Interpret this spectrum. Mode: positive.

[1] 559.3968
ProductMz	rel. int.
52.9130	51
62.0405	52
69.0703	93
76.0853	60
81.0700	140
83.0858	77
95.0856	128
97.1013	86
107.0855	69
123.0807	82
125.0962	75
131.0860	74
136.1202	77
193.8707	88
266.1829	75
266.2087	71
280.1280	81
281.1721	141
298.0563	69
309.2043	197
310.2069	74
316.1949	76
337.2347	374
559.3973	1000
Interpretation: Low-mass fragments fit 95.0856 C7H11+, 81.0700 C6H9+, 69.0703 C5H9+. Elutes at 6.7 min.

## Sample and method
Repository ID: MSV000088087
